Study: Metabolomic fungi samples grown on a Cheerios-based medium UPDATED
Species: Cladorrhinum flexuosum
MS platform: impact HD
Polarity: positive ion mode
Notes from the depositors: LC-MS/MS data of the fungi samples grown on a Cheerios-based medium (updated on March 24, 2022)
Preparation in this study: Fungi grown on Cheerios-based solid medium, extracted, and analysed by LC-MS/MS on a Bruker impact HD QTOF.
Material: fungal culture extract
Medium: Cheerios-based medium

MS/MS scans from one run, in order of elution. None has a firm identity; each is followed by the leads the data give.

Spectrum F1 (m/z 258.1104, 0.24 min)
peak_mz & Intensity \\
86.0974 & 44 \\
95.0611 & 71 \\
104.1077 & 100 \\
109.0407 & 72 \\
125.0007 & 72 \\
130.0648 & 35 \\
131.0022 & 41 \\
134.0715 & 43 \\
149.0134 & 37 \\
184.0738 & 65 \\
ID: Tentative composition C8H21NO6P+.

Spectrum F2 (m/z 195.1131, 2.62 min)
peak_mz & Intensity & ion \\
105.0716 & 5 &  \\
107.0609 & 8 & C6H7N2+ \\
108.0682 & 5 &  \\
121.0750 & 10 &  \\
122.0838 & 15 & C7H10N2+• \\
123.0909 & 28 &  \\
135.0921 & 13 & C8H11N2+ \\
136.0990 & 8 &  \\
149.1076 & 100 & C9H13N2+ \\
150.1126 & 8 &  \\
ID: Likely formula C10H14N2O2 ([M+H]+, ion C10H15N2O2+). Likely class: Diazines. This scan alone may not settle the call. (p = 0.89).
Possible structures for C10H14N2O2 [M+H]+ (probability): 0.09 4-(5,6-dimethylpyrazin-2-yl)butanoic acid, Cc1ncc(CCCC(=O)O)nc1C; 0.06 Cc1cnc(C)c(CCCC(=O)O)n1 (in silico); 0.03 Cc1cnc(CCCC(=O)O)c(C)n1 (in silico); 0.82 something else

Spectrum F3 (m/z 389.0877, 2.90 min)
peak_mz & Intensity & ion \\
133.0296 & 16 & C8H5O2+ \\
151.0385 & 10 &  \\
179.0346 & 29 & C9H7O4+ \\
189.0193 & 60 &  \\
207.0292 & 99 & C10H7O5+ \\
208.0334 & 13 &  \\
209.0438 & 100 &  \\
210.0473 & 16 &  \\
311.0538 & 13 &  \\
339.0526 & 14 & C18H11O7+ \\
ID: Tentative composition C19H17O9+. (p = 0.83)

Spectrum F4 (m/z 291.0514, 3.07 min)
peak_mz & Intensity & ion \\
137.0232 & 9 & C7H5O3+ \\
139.0397 & 16 & C7H7O3+ \\
161.0607 & 8 & C10H9O2+ \\
189.0552 & 84 & C11H9O3+ \\
190.0594 & 16 &  \\
201.0570 & 8 &  \\
217.0501 & 100 & C12H9O4+ \\
218.0527 & 15 &  \\
247.0610 & 16 & C13H11O5+ \\
291.0518 & 97 & C14H11O7+ (precursor) \\
ID: Tentative composition C14H11O7+. (p = 0.56)

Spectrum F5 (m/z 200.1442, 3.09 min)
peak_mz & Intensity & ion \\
91.0553 & 3 &  \\
93.0707 & 3 &  \\
143.0741 & 23 & C10H9N+• \\
144.0800 & 10 &  \\
157.0907 & 14 &  \\
158.0983 & 4 &  \\
170.0973 & 100 & C12H12N+ \\
171.1042 & 58 & C12H13N+• \\
172.1065 & 5 &  \\
200.1445 & 76 & C14H18N+ (precursor) \\
ID: Likely formula C14H17N ([M+H]+, ion C14H18N+). This scan alone may not settle the call. (p = 0.77)

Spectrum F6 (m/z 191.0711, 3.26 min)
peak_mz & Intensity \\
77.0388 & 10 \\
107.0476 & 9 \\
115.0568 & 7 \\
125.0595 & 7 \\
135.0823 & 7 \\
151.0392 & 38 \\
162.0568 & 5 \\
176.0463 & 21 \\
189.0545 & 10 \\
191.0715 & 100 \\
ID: Tentative composition C11H11O3+. Another ion of the same compound would help confirm this.

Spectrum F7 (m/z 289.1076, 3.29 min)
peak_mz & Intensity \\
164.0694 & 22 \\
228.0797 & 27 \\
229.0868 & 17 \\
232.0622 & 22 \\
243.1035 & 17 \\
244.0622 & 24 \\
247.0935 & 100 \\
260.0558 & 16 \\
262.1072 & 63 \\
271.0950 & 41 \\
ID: Likely formula C16H16O5 ([M+H]+, ion C16H17O5+). Much of the strong signal is not assigned to this ion.

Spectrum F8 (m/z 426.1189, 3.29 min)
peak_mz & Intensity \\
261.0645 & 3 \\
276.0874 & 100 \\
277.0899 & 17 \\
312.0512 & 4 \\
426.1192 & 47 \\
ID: Tentative formulas, best first: C22H20NO8+ 0.74; C14H24N3O10S+ 0.24. Assuming C22H20NO8+: assigned ions: 312.0512 C16H10NO6+, 276.0874 C14H14NO5+.

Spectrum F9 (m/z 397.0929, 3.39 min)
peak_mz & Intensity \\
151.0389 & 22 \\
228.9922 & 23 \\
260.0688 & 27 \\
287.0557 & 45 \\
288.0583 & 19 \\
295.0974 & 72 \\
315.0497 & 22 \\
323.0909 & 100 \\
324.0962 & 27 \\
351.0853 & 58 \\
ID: Composition C21H17O8+; not identified further.

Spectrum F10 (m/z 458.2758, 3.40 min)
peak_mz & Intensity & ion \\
101.0246 & 8 & C4H5O3+ \\
102.0932 & 11 &  \\
129.0549 & 15 & C6H9O3+ \\
173.0815 & 23 & C8H13O4+ \\
209.0453 & 8 & C10H9O5+ \\
230.1388 & 100 & C11H20NO4+ \\
231.1423 & 18 &  \\
255.1201 & 11 &  \\
346.0557 & 9 &  \\
458.2789 & 15 & C23H40NO8+ (precursor) \\
ID: Likely formula C23H39NO8 ([M+H]+, ion C23H40NO8+). This scan alone may not settle the call. (p = 0.86).
Possible structures for C23H39NO8 [M+H]+ (probability): 0.18 CCOC(=O)CCC(=O)OCCN1C(C)(C)CC(OC(=O)CCC(=O)OCC)CC1(C)C (in silico); 0.82 something else

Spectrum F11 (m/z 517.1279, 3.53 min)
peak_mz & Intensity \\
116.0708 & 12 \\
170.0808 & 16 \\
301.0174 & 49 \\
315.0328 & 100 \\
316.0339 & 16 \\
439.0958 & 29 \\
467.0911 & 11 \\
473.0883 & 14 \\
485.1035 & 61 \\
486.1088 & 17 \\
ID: Neutral losses: CH4O to 485.1035. Fragments with one fitting formula: 116.0708 C5H10NO2+. Tentative formulas, best first: C15H25N4O16+ 0.12.

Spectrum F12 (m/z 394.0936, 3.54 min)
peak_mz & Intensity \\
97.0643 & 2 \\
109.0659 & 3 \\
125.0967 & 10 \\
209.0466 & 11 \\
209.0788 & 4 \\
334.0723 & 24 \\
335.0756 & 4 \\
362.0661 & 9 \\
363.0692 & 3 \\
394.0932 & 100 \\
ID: Neutral losses: C2H4O2 to 334.0723. Fragments with one fitting formula: 125.0967 C8H13O+, 109.0659 C7H9O+.

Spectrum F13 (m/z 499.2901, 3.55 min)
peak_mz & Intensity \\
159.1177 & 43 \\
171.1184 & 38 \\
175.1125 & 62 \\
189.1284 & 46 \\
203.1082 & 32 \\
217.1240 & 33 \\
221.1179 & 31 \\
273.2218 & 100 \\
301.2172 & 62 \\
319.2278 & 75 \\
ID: Neutral losses: C6H12O6 to 319.2278. Fragments with one fitting formula: 159.1177 C12H15+.

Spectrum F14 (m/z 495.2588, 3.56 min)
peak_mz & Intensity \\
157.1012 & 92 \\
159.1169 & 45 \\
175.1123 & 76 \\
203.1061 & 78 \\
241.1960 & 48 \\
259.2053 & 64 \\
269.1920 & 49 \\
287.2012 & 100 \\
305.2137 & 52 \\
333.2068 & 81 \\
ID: Neutral losses: C6H10O5 to 333.2068. Fragments with one fitting formula: 159.1169 C12H15+, 157.1012 C12H13+.

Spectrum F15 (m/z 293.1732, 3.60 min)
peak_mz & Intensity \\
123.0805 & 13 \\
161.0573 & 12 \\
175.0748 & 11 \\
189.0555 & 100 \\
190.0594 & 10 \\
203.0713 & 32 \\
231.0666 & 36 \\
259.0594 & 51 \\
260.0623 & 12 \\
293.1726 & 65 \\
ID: Unknown.

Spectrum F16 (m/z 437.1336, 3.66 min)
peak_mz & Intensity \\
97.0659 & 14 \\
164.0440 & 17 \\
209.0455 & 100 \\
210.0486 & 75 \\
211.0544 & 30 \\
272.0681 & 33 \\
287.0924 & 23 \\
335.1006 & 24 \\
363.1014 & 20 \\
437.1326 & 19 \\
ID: Not annotated.

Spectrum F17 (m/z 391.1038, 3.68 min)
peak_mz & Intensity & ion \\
256.0730 & 8 &  \\
257.0463 & 8 & C14H9O5+ \\
271.0608 & 13 & C15H11O5+ \\
272.0684 & 100 & C15H12O5+• \\
273.0745 & 33 &  \\
287.0922 & 90 & C16H15O5+ \\
288.0958 & 17 &  \\
297.0763 & 8 & C17H13O5+ \\
299.0558 & 72 & C16H11O6+ \\
300.0601 & 13 &  \\
ID: [M+H]+ of C19H18O9; best candidate, uncertain: COC(=O)c1cc(O)cc(OC)c1Oc1cc(C)cc(OC(C)=O)c1C(=O)O. Likely class: Benzene and substituted derivatives. (p = 0.62).
Possible structures for C19H18O9 [M+H]+ (probability): 0.62 COC(=O)c1cc(O)cc(OC)c1Oc1cc(C)cc(OC(C)=O)c1C(=O)O; 0.04 COC(=O)c1cc(OC(C)=O)cc(OC)c1Oc1cc(C)cc(O)c1C(=O)O (in silico); 0.34 something else

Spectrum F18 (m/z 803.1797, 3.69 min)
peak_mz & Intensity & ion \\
294.0486 & 3 &  \\
325.0698 & 15 & C16H14NaO6+ \\
326.0697 & 3 &  \\
353.0643 & 5 & C17H14NaO7+ \\
371.0742 & 19 & C17H16NaO8+ \\
372.0771 & 3 &  \\
413.0854 & 100 & C19H18NaO9+ \\
414.0880 & 20 &  \\
415.0923 & 4 &  \\
ID: [2M+Na]+ of C19H18O9; best candidate, uncertain: COC(=O)c1cc(O)cc(OC)c1Oc1cc(C)cc(OC(C)=O)c1C(=O)O. Likely class: Benzene and substituted derivatives. Another ion of the same compound would help confirm this. (p = 0.50)

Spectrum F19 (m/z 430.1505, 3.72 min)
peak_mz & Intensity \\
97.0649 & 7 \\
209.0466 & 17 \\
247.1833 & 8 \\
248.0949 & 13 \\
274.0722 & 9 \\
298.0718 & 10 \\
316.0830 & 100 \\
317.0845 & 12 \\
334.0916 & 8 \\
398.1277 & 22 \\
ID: Reads as metal adduct ion. (p = 0.53)

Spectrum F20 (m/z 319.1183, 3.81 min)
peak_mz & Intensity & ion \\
201.0548 & 5 & C12H9O3+ \\
202.0625 & 9 &  \\
230.0585 & 43 & C13H10O4+• \\
231.0621 & 7 &  \\
242.0578 & 11 & C14H10O4+• \\
243.0646 & 6 &  \\
258.0533 & 100 & C14H10O5+• \\
259.0572 & 17 &  \\
273.0768 & 62 & C15H13O5+ \\
274.0800 & 12 &  \\
ID: Likely formula C17H18O6 ([M+H]+, ion C17H19O6+). (p = 0.86)

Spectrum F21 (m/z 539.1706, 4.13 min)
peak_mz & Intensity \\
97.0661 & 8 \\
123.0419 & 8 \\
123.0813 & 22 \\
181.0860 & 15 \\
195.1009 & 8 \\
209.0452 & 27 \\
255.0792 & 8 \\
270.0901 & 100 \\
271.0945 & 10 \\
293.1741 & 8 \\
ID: The ion at 270.0901 would be the monomer if this is a proton-bound dimer.

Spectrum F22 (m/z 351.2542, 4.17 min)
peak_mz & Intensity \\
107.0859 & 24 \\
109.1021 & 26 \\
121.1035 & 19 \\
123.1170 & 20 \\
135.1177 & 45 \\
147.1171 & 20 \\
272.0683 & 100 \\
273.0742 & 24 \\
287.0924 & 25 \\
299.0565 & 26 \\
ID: Composition C21H35O4+; not identified further. Much of the strong signal is not assigned to this ion.

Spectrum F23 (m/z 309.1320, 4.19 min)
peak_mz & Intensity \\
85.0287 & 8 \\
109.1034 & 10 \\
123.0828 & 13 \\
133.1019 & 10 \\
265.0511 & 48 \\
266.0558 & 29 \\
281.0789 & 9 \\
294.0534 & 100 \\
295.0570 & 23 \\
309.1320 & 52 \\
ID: Tentative composition C14H22NaO6+. This spectrum alone may not be enough to confirm it. Much of the strong signal is not assigned to this ion.

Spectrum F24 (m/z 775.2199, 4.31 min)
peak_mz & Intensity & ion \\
113.0598 & 4 & C6H9O2+ \\
121.1010 & 4 & C9H13+ \\
123.0421 & 9 &  \\
137.0590 & 4 &  \\
197.0801 & 4 & C8H14NaO4+ \\
325.0671 & 12 &  \\
399.1064 & 100 & C19H20NaO8+ \\
400.1097 & 19 &  \\
401.1105 & 5 &  \\
773.3965 & 4 &  \\
ID: Likely formula C19H20O8 ([2M+Na]+, ion C38H40NaO16+). Another ion of the same compound would help confirm this. (p = 0.75)

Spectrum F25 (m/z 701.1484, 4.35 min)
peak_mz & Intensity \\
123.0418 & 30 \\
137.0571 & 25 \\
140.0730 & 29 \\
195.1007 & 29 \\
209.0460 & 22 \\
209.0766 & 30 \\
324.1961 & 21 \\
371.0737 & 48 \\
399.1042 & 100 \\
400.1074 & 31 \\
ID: Not annotated.

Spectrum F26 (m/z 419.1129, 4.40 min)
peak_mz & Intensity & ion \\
123.0803 & 6 &  \\
219.0650 & 5 &  \\
269.0470 & 5 &  \\
309.0376 & 7 &  \\
331.0962 & 10 &  \\
359.0923 & 42 & C22H15O5+ \\
360.0989 & 36 &  \\
375.1251 & 11 & C23H19O5+ \\
387.0871 & 100 & C23H15O6+ \\
388.0912 & 23 &  \\
ID: Tentative composition C24H19O7+. This scan alone may not settle the call. (p = 0.56)

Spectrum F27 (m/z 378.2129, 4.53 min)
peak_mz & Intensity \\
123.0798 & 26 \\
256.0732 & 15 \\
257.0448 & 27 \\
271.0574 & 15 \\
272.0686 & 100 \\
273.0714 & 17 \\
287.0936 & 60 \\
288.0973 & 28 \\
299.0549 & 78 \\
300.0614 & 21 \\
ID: Tentative composition C17H32NO8+. This spectrum alone may not be enough to confirm it. Much of the strong signal is not assigned to this ion.

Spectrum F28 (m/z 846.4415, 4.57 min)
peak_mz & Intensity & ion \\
97.0654 & 13 & C6H9O+ \\
119.0855 & 88 & C9H11+ \\
123.0806 & 12 &  \\
135.0812 & 26 & C9H11O+ \\
181.0836 & 16 &  \\
255.1213 & 12 &  \\
281.1379 & 17 &  \\
415.2114 & 51 & C24H31O6+ \\
416.2192 & 16 & C24H32O6+• \\
437.1935 & 100 & C33H25O+ \\
ID: Tentative composition C48H64NO12+. Another ion of the same compound would help confirm this. (p = 0.64)

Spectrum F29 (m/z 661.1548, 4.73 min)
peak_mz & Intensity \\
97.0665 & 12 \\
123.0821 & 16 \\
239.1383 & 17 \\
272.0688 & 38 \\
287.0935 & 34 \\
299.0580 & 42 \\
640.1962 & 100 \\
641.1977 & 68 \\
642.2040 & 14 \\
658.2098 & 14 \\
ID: Tentative composition C32H30NaO14+. Much of the strong signal is not assigned to this ion.

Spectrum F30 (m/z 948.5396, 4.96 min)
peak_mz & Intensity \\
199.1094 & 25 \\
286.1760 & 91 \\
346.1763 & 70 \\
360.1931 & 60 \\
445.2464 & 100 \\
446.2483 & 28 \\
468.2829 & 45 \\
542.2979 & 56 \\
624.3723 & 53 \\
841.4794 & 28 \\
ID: No annotation.

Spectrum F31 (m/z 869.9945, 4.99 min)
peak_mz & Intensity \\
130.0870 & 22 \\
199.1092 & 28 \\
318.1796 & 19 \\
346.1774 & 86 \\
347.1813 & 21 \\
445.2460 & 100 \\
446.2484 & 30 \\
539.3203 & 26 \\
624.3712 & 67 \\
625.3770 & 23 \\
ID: Fragments with one fitting formula: 130.0870 C6H12NO2+.

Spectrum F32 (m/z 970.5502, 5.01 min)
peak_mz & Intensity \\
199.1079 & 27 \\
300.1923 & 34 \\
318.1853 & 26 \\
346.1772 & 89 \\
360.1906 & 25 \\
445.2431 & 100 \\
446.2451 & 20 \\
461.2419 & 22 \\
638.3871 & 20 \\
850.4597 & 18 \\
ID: No annotation.

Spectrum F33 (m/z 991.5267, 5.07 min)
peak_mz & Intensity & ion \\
97.0659 & 30 & C6H9O+ \\
299.0584 & 32 & C7H16NaO11+ \\
334.1752 & 100 & C17H27NaO5+• \\
346.1800 & 40 & C20H26O5+• \\
445.2469 & 37 &  \\
461.2405 & 45 & C22H37O10+ \\
516.2811 & 28 &  \\
538.2648 & 47 &  \\
897.4501 & 31 &  \\
898.4644 & 27 &  \\
ID: Tentative composition C50H80NaO18+. (p = 0.54)

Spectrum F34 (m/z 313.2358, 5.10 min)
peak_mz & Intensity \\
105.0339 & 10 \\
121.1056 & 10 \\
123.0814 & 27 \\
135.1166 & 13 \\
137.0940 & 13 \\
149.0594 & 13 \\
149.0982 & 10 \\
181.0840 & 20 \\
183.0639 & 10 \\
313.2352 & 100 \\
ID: No confident match or formula.
